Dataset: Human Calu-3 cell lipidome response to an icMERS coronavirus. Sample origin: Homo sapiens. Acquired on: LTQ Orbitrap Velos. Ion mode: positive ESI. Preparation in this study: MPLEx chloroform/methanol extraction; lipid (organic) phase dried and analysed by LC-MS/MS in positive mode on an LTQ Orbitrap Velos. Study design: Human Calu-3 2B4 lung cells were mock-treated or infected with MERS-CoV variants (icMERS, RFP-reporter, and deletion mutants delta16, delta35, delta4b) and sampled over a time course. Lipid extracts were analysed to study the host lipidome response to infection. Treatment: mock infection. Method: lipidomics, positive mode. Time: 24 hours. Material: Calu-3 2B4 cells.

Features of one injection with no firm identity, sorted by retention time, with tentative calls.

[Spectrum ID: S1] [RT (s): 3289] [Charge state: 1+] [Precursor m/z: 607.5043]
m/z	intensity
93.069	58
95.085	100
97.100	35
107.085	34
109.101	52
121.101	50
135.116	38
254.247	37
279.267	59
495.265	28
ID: Ion formula probably C41H67O3+.
Peak assignments: 279.267: C19H35O+; 135.116: C10H15+; 121.101: C9H13+; 109.101: C8H13+; 107.085: C8H11+; 97.100: C7H13+; 95.085: C7H11+; 93.069: C7H9+

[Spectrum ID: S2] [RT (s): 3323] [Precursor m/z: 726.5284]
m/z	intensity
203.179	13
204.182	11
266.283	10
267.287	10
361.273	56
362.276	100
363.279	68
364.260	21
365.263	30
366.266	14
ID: Ion formula probably C41H75NO7P+. What was isolated is the M+2 isotope of that ion. (p = 0.77)

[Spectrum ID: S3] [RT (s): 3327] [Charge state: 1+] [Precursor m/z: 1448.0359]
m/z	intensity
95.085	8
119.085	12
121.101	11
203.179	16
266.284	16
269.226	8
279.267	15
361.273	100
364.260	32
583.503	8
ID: A weak lead: PE O-36:5, C41H74NO7P, [2M+H]+. Another ion of the same compound would help confirm this. (p = 0.51).
Peak assignments: 364.260: C18H39NO4P+; 361.273: C23H37O3+; 279.267: C19H35O+; 266.284: C18H36N+; 203.179: C15H23+; 121.101: C9H13+; 119.085: C9H11+; 95.085: C7H11+

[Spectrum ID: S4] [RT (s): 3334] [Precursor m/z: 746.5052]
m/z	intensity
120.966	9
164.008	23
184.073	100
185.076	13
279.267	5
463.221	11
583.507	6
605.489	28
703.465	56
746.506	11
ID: Ion formula probably C41H74NNaO7P+. Likely class: Glycerophospholipids. (p = 0.72).
Peak assignments: 746.506: C41H74NNaO7P+ precursor; 703.465: C39H69NaO7P+ loss of C2H5N; 463.221: C23H37NaO6P+; 279.267: C19H35O+; 164.008: C2H8NNaO4P+

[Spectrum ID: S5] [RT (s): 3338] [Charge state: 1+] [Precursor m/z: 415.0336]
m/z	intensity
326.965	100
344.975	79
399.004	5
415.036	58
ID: Reads as inorganic or metal-containing ion. (p = 0.80)

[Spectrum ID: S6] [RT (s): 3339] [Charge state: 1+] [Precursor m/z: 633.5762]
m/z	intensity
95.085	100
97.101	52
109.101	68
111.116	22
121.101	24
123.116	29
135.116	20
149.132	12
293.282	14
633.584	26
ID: Ion formula probably C41H77O4+. (p = 0.81).
Peak assignments: 633.584: C41H77O4+ precursor; 293.282: C20H37O+; 149.132: C11H17+; 135.116: C10H15+; 123.116: C9H15+; 121.101: C9H13+; 111.116: C8H15+; 109.101: C8H13+; 97.101: C7H13+; 95.085: C7H11+

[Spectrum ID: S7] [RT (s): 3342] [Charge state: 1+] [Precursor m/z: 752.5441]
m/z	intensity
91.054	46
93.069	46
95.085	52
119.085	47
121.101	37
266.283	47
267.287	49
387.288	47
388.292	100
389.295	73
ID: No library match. No confident formula. Small ions: 121.101 C9H13+, 119.085 C9H11+, 95.085 C7H11+, 93.069 C7H9+, 91.054 C7H7+. Possible markers: 91.054 (benzyl or tropylium).

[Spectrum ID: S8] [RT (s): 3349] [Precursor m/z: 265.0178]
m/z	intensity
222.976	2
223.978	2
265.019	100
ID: Reads as inorganic or metal-containing ion. This scan alone may not settle the call. (p = 0.78)

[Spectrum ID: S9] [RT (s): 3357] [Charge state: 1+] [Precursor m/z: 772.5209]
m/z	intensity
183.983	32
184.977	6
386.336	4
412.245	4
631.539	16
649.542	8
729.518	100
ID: A weak lead: PE O-38:6, C43H76NO7P, [M+Na]+. This scan alone may not settle the call. (p = 0.65).
Peak assignments: 729.518: C42H75NaO6P+ loss of HNCO

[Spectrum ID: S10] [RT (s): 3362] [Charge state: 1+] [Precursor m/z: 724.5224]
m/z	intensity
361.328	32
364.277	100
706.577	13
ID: Probably PE 36:3, C41H76NO8P, as [M+H-H2O]+. This scan alone may not settle the call. (p = 0.75)

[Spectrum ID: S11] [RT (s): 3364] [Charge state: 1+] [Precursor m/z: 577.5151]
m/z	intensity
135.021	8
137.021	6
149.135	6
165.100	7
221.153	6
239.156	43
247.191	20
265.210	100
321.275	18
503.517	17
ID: Ion formula probably C37H69O4+. This scan alone may not settle the call.

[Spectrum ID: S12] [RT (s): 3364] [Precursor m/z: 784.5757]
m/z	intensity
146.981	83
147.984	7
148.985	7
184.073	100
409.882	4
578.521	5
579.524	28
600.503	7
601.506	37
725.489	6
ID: Ion formula probably C42H84NNaO8P+. Likely class: Glycerophospholipids. (p = 0.63).
Peak assignments: 146.981: C2H5NaO4P+

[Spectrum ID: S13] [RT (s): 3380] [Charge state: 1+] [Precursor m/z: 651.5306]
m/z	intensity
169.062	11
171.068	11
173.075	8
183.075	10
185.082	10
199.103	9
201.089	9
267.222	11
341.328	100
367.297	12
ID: Ion formula C43H71O4+; adduct and structure open. This scan alone may not settle the call. Some main peaks are unassigned, so the spectrum may be mixed.

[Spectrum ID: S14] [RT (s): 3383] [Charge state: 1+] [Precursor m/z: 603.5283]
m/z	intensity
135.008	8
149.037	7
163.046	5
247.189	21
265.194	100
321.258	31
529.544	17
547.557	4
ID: C39H71O4+; most likely C39H72O5 as [M+H-H2O]+. No structure assigned. Likely class: Glycerolipids. This scan alone may not settle the call. (p = 0.90).
Peak assignments: 321.258: C24H33+; 265.194: C20H25+; 247.189: C13H27O4+

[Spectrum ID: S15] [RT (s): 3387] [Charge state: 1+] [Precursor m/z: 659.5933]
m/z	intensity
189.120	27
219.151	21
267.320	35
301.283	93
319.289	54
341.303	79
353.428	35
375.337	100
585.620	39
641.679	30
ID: Ion formula probably C43H79O4+.

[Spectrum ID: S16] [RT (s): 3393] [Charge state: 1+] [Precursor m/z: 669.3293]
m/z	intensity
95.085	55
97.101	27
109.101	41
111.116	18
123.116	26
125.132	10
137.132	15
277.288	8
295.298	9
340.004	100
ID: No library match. No confident formula. Small ions: 137.132 C10H17+, 125.132 C9H17+, 123.116 C9H15+, 111.116 C8H15+, 109.101 C8H13+, 97.101 C7H13+, 95.085 C7H11+.

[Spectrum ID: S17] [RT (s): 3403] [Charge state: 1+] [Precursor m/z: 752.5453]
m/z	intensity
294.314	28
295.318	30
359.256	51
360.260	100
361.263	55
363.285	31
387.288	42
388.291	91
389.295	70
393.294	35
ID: Ion formula probably C43H77NO7P+. What was isolated is the M+2 isotope of that ion. (p = 0.56)

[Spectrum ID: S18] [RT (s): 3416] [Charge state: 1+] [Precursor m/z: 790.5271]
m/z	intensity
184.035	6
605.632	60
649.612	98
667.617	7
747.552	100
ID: Ion formula probably C43H78NNaO8P+. This scan alone may not settle the call. Some main peaks are unassigned, so the spectrum may be mixed.

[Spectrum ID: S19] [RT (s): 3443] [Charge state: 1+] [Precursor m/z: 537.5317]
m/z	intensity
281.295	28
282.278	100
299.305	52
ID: [M+H]+ of C34H68N2O2; probably N-[2-(hexadecanoylamino)ethyl]hexadecanamide, CCCCCCCCCCCCCCCC(=O)NCCNC(=O)CCCCCCCCCCCCCCC or a near isomer. Likely class: Fatty Acyls. (p = 0.73).
Peak assignments: 299.305: C18H39N2O+; 282.278: C18H36NO+; 281.295: C18H37N2+
Chance of each structure for C34H68N2O2 [M+H]+: N-[2-(hexadecanoylamino)ethyl]hexadecanamide, CCCCCCCCCCCCCCCC(=O)NCCNC(=O)CCCCCCCCCCCCCCC 73%; 2-hexyl-N-[2-(2-hexyldecanoylamino)ethyl]decanamide, CCCCCCCCC(CCCCCC)C(=O)NCCNC(=O)C(CCCCCC)CCCCCCCC 4%; not listed 23%

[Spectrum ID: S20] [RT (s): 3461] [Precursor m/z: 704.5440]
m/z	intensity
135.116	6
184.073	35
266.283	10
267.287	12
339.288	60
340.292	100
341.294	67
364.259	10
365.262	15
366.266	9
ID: Ion formula probably C39H77NO7P+. What was isolated is the M+2 isotope of that ion. (p = 0.71)

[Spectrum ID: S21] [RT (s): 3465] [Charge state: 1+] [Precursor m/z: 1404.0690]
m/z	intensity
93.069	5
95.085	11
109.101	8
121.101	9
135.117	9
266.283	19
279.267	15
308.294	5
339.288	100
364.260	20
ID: Probably PE O-34:2, C39H76NO7P, as [2M+H]+. Another ion of the same compound would help confirm this. (p = 0.88).
Peak assignments: 364.260: C18H39NO4P+; 339.288: C21H39O3+; 308.294: C20H38NO+; 279.267: C19H35O+; 266.283: C18H36N+; 135.117: C10H15+; 121.101: C9H13+; 109.101: C8H13+; 95.085: C7H11+; 93.069: C7H9+

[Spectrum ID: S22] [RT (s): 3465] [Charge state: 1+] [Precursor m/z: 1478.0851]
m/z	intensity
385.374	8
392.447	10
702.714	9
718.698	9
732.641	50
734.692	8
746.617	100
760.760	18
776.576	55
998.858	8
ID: Ion formula probably C82H156N2NaO14P2+. Another ion of the same compound would help confirm this. Some main peaks are unassigned, so the spectrum may be mixed.

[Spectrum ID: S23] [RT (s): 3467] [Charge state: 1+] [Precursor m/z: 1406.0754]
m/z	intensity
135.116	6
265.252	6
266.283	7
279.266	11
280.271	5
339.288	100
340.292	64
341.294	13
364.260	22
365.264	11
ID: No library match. No confident formula. Small ions: 135.116 C10H15+.

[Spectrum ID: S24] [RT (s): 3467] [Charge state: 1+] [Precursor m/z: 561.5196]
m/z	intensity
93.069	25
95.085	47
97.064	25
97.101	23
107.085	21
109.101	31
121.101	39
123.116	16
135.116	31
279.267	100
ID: C37H69O3+; most likely C37H68O3 as [M+H]+. No structure assigned. (p = 0.82).
Peak assignments: 279.267: C19H35O+; 135.116: C10H15+; 123.116: C9H15+; 121.101: C9H13+; 109.101: C8H13+; 107.085: C8H11+; 97.101: C7H13+; 97.064: C6H9O+; 95.085: C7H11+; 93.069: C7H9+

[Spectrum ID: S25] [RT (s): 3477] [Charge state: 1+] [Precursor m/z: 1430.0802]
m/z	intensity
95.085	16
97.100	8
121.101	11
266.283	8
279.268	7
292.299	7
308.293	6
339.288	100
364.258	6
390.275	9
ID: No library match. No confident formula. Small ions: 121.101 C9H13+, 97.100 C7H13+, 95.085 C7H11+.

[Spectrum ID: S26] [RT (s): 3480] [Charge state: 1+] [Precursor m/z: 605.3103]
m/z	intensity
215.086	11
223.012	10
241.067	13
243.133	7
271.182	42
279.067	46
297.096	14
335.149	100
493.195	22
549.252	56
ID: Ion formula C33H51O6P2+; adduct and structure open. This scan alone may not settle the call.

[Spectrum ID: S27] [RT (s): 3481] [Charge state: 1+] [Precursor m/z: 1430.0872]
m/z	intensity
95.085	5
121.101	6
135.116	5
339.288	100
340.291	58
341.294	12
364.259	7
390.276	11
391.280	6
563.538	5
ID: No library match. No confident formula. Small ions: 135.116 C10H15+, 121.101 C9H13+.

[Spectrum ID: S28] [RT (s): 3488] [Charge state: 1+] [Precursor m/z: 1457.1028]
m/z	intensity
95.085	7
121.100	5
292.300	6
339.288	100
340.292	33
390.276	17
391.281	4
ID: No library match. No confident formula. Small ions: 121.100 C9H13+, 95.085 C7H11+.

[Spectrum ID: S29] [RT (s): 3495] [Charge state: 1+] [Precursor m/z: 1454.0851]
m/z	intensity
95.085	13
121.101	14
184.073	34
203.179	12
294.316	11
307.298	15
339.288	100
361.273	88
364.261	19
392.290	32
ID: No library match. No confident formula. Small ions: 121.101 C9H13+, 95.085 C7H11+.

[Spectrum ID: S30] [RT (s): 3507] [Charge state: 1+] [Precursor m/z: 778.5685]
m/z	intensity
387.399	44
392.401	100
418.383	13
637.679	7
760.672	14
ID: Ion formula C45H81NO7P+; adduct and structure open. Likely class: Glycerophospholipids. This scan alone may not settle the call. (p = 0.98)
